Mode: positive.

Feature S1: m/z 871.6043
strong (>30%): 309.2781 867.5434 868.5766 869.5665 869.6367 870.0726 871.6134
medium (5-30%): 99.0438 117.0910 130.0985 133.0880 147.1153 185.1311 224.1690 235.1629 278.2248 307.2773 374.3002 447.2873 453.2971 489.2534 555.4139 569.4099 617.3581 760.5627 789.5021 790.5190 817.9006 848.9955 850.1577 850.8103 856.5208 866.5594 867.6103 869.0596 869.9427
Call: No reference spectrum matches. Formula: undetermined. Fragments with one fitting formula: 117.0910 C6H13O2+, 99.0438 C5H7O2+. It comes off at 527 s.

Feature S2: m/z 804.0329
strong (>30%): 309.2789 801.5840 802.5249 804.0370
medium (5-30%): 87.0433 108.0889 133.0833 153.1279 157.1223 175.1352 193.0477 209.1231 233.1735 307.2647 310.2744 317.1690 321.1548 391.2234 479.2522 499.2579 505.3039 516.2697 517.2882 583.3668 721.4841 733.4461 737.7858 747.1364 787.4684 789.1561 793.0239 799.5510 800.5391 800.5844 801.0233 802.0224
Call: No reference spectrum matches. Formula: undetermined. Fragments with one fitting formula: 157.1223 C9H17O2+, 153.1279 C10H17O+. It comes off at 532 s.

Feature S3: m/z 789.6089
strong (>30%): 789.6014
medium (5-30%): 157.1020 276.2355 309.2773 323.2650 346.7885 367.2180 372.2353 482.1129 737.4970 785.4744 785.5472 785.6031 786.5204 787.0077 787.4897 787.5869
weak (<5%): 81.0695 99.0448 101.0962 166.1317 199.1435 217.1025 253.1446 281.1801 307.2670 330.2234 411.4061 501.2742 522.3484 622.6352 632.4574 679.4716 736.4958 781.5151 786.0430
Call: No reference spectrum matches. Formula: undetermined. Fragments with one fitting formula: 101.0962 C6H13O+, 81.0695 C6H9+. It comes off at 535 s.

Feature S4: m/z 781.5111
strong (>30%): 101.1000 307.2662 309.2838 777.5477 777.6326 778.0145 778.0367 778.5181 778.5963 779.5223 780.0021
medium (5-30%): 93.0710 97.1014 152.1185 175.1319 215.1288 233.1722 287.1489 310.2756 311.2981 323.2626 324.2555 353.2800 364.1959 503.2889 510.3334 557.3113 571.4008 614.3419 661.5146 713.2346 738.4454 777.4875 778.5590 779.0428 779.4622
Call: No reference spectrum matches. Formula: undetermined. Fragments with one fitting formula: 152.1185 C8H14N3+, 97.1014 C7H13+. It comes off at 535 s.

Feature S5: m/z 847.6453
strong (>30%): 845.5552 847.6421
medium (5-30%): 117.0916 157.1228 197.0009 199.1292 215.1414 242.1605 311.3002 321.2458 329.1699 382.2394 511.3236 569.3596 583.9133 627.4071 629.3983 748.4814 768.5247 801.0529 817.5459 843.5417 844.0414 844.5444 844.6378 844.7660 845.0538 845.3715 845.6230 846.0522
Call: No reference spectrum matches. Formula: undetermined. Fragments with one fitting formula: 157.1228 C9H17O2+, 117.0916 C6H13O2+. It comes off at 545 s.
